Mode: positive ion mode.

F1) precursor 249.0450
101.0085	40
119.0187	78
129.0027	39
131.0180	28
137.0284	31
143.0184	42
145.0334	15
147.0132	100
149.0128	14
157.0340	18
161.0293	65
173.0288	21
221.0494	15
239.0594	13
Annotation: Neutral losses: CO to 221.0494. It comes off at 14 s.

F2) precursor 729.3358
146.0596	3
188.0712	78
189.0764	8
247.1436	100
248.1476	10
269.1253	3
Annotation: Formula candidates: C41H49N2O10+ (100% of fragment height). It comes off at 78 s.

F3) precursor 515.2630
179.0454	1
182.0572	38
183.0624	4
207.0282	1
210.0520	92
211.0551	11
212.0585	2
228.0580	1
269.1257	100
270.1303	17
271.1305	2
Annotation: Best ion formula, uncertain: C28H36N4NaO4+. (p = 0.53). It comes off at 80 s.

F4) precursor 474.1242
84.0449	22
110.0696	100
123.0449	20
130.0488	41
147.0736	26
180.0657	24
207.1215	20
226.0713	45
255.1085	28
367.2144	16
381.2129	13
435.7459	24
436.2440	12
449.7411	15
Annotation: Small ions: 123.0449 C7H7O2+, 84.0449 C4H6NO+. It comes off at 184 s.

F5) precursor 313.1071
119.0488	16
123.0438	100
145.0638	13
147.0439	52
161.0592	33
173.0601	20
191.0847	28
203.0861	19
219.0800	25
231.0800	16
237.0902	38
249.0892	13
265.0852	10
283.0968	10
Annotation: Best ion formula, uncertain: C18H17O5+. (p = 0.70). It comes off at 205 s.
Annotated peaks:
283.0968: C17H15O4+ (loss of CH2O)
265.0852: C17H13O3+ (loss of CH4O2)
249.0892: C17H13O2+ (loss of CH2O2 + H2O)
237.0902: C16H13O2+ (loss of C2H4O3)
231.0800: C17H11O+ (loss of CH6O4)
219.0800: C16H11O+ (loss of C2H6O4)
203.0861: C16H11+
191.0847: C15H11+
173.0601: C11H9O2+
161.0592: C10H9O2+
147.0439: C9H7O2+
145.0638: C10H9O+
123.0438: C7H7O2+
119.0488: C8H7O+

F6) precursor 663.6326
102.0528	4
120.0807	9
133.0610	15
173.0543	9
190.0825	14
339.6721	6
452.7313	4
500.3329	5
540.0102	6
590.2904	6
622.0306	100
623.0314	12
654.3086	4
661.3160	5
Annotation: Small ions: 173.0543 C6H9N2O4+, 120.0807 C8H10N+. It comes off at 207 s.

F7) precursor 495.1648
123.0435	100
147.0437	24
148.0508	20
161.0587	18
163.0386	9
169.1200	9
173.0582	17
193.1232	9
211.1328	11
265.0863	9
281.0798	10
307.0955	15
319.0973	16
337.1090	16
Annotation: Tentatively Princepin, OCC1Oc2ccc(C3OCC4C(c5ccc(O)c(O)c5)OCC34)cc2OC1c1ccc(O)c(O)c1 or a related isomer (C27H26O9, [M+H]+). (p = 0.51). It comes off at 214 s.
Candidates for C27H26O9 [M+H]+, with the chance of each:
Princepin, OCC1Oc2ccc(C3OCC4C(c5ccc(O)c(O)c5)OCC34)cc2OC1c1ccc(O)c(O)c1, p=0.11
OCC1Oc2cc(C3OCC4C(c5ccc(O)c(O)c5)OCC34)ccc2OC1c1ccc(O)c(O)c1, p=0.05
OCC=Cc1ccc2c(c1)OC(CO)C(c1ccc3c(c1)OC(CO)C(c1ccc(O)c(O)c1)O3)O2, p=0.04
not listed, p=0.80
Annotated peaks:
337.1090: C20H17O5+
319.0973: C20H15O4+
307.0955: C19H15O4+
281.0798: C17H13O4+
265.0863: C17H13O3+
211.1328: C12H19O3+
193.1232: C12H17O2+
173.0582: C11H9O2+
163.0386: C9H7O3+
161.0587: C10H9O2+
148.0508: C9H8O2+•
147.0437: C9H7O2+
123.0435: C7H7O2+

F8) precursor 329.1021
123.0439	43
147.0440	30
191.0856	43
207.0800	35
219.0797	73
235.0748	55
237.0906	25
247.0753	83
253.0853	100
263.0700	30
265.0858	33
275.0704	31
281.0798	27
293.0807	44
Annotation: [M+H]+ of C18H16O6; best candidate, uncertain: Americanin D, O=CC=Cc1cc(O)c2c(c1)C(CO)C(c1ccc(O)c(O)c1)O2. (p = 0.60). It comes off at 226 s.
Candidates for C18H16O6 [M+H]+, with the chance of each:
Americanin D, O=CC=Cc1cc(O)c2c(c1)C(CO)C(c1ccc(O)c(O)c1)O2, p=0.60
not listed, p=0.40
Annotated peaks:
293.0807: C18H13O4+ (loss of 2 H2O)
281.0798: C17H13O4+ (loss of CH4O2)
275.0704: C18H11O3+ (loss of 3 H2O)
265.0858: C17H13O3+ (loss of CH2O2 + H2O)
263.0700: C17H11O3+ (loss of CH6O3)
253.0853: C16H13O3+ (loss of C2H4O3)
247.0753: C17H11O2+ (loss of CH6O4)
237.0906: C16H13O2+ (loss of C2H4O4)
235.0748: C16H11O2+ (loss of C2H6O4)
219.0797: C16H11O+
207.0800: C15H11O+
191.0856: C15H11+
147.0440: C9H7O2+
123.0439: C7H7O2+

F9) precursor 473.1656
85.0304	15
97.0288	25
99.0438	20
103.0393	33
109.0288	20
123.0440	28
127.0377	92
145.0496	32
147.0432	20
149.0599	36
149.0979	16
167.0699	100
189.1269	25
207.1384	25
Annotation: Best ion formula, uncertain: C21H29O12+. (p = 0.80). It comes off at 231 s.
Annotated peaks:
207.1384: C13H19O2+
189.1269: C13H17O+
167.0699: C9H11O3+
149.0599: C9H9O2+
147.0432: C9H7O2+
145.0496: C6H9O4+
127.0377: C6H7O3+
123.0440: C7H7O2+
109.0288: C6H5O2+
103.0393: C4H7O3+
99.0438: C5H7O2+
97.0288: C5H5O2+

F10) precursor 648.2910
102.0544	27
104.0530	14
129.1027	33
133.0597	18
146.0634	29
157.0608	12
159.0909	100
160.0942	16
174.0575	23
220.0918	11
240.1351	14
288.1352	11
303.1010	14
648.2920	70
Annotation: Small ions: 129.1027 C6H13N2O+, 102.0544 C4H8NO2+. It comes off at 233 s.

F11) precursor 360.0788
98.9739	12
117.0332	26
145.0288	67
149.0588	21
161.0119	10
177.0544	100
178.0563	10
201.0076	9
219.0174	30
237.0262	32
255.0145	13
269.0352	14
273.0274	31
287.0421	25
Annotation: No annotation. It comes off at 235 s.

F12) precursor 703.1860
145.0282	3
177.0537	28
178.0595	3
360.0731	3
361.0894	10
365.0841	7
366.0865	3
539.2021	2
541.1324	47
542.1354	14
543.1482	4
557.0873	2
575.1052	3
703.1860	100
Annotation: Best ion formula, uncertain: C31H36NaO17+. (p = 0.81). It comes off at 236 s.
Annotated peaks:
703.1860: C31H36NaO17+ (precursor)
575.1052: C26H23O15+
557.0873: C24H22NaO14+
177.0537: C10H9O3+
145.0282: C9H5O2+

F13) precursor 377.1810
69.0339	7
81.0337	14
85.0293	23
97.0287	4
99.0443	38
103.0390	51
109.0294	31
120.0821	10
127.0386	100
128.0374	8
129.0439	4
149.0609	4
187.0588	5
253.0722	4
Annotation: Small ions: 109.0294 C6H5O2+, 103.0390 C4H7O3+, 85.0293 C4H5O2+. It comes off at 238 s.

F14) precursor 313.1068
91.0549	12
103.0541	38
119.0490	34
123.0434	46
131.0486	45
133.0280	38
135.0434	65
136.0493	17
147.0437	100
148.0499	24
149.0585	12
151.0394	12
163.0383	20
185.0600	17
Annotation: Likely formula C18H16O5 ([M+H]+, ion C18H17O5+). (p = 0.81). It comes off at 244 s.
Annotated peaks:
185.0600: C12H9O2+
163.0383: C9H7O3+
151.0394: C8H7O3+
149.0585: C9H9O2+
147.0437: C9H7O2+
135.0434: C8H7O2+
133.0280: C8H5O2+
131.0486: C9H7O+
123.0434: C7H7O2+
119.0490: C8H7O+
103.0541: C8H7+
91.0549: C7H7+

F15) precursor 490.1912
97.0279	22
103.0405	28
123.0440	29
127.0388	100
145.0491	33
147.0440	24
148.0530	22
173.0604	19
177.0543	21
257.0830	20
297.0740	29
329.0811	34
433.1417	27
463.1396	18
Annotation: Best ion formula, uncertain: C21H32NO12+. (p = 0.80). It comes off at 252 s.
Annotated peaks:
257.0830: C18H11NO+•
177.0543: C10H9O3+
173.0604: C11H9O2+
147.0440: C9H7O2+
145.0491: C6H9O4+
127.0388: C6H7O3+
123.0440: C7H7O2+
97.0279: C5H5O2+

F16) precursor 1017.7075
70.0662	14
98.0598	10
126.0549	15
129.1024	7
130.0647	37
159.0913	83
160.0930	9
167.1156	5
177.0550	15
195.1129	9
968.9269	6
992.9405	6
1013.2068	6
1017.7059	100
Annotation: Small ions: 159.0913 C10H11N2+, 130.0647 C9H8N+, 70.0662 C4H8N+. It comes off at 259 s.

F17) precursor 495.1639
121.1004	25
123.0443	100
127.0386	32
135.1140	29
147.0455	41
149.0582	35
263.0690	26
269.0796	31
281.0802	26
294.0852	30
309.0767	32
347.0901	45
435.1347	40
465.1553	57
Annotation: Neutral losses: CH2O to 465.1553. It comes off at 263 s.

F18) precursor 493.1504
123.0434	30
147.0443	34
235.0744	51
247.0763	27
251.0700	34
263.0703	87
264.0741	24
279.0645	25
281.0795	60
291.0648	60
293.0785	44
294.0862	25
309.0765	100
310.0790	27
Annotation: Probably not a sample metabolite as such: calcium adduct ion, CaC15H35NO12S+. (p = 0.71). It comes off at 266 s.

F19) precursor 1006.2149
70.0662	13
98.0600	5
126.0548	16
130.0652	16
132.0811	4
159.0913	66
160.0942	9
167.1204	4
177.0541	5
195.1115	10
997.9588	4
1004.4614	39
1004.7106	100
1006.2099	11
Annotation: Small ions: 159.0913 C10H11N2+, 130.0652 C9H8N+, 70.0662 C4H8N+. It comes off at 267 s.

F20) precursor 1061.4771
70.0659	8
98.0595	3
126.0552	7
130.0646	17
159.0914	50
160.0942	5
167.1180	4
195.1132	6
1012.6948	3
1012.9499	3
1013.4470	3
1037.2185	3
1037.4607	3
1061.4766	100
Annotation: Small ions: 130.0646 C9H8N+, 70.0659 C4H8N+. It comes off at 271 s.

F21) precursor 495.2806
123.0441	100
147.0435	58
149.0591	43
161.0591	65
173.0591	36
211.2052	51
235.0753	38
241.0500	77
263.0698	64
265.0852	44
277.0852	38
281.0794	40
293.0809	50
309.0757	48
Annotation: No confident match or formula. It comes off at 271 s.

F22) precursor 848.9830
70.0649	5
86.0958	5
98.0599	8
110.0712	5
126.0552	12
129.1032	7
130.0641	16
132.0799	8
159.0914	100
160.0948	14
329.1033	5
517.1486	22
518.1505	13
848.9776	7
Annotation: Small ions: 159.0914 C10H11N2+, 129.1032 C6H13N2O+, 86.0958 C5H12N+. It comes off at 273 s.

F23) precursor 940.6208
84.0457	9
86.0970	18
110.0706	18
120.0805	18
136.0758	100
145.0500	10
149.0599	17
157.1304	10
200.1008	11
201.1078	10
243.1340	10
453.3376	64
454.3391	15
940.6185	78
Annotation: Small ions: 120.0805 C8H10N+, 86.0970 C5H12N+. It comes off at 284 s.

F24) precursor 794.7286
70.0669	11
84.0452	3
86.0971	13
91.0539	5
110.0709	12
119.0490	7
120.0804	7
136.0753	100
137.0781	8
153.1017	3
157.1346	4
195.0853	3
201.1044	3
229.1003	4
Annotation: Small ions: 120.0804 C8H10N+, 91.0539 C7H7+, 86.0971 C5H12N+. It comes off at 287 s.

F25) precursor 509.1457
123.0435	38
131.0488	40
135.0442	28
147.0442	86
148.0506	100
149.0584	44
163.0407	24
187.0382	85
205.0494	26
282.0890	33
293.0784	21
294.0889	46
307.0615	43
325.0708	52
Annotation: Best ion formula, uncertain: C27H25O10+. (p = 0.55). It comes off at 290 s.
Annotated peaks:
325.0708: C18H13O6+
307.0615: C18H11O5+
294.0889: C18H14O4+•
293.0784: C18H13O4+
282.0890: C17H14O4+•
205.0494: C11H9O4+
187.0382: C11H7O3+
149.0584: C9H9O2+
148.0506: C9H8O2+•
147.0442: C9H7O2+
135.0442: C8H7O2+
131.0488: C9H7O+
123.0435: C7H7O2+

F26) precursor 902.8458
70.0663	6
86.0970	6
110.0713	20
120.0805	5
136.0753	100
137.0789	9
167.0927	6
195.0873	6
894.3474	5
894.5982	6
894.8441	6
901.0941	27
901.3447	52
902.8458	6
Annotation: Small ions: 120.0805 C8H10N+, 86.0970 C5H12N+, 70.0663 C4H8N+. It comes off at 292 s.

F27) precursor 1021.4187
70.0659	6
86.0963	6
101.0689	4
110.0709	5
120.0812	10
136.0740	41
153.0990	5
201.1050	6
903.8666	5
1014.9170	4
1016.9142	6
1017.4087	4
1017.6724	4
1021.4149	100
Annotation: Small ions: 120.0812 C8H10N+, 86.0963 C5H12N+, 70.0659 C4H8N+. It comes off at 295 s.

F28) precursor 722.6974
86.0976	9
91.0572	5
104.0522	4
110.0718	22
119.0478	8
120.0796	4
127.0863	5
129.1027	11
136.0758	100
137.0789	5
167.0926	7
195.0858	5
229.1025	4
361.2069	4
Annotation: Formula candidates: C46H92NO4+ (51% of fragment height). Small ions: 129.1027 C6H13N2O+. It comes off at 299 s.

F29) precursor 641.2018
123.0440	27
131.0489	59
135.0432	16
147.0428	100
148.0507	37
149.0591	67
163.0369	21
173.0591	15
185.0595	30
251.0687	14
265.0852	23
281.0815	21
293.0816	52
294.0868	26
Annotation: Likely formula C36H32O11 ([M+H]+, ion C36H33O11+). (p = 0.82). It comes off at 304 s.
Annotated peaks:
293.0816: C18H13O4+
281.0815: C17H13O4+
265.0852: C17H13O3+
251.0687: C16H11O3+
185.0595: C12H9O2+
173.0591: C11H9O2+
149.0591: C9H9O2+
148.0507: C9H8O2+•
147.0428: C9H7O2+
135.0432: C8H7O2+
131.0489: C9H7O+
123.0440: C7H7O2+

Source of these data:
Source given for the study: food metagenome
Instrument: maXis
Run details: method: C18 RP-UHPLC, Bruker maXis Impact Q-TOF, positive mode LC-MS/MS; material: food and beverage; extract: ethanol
Data set: Global Foodomics dataset 3500
MassIVE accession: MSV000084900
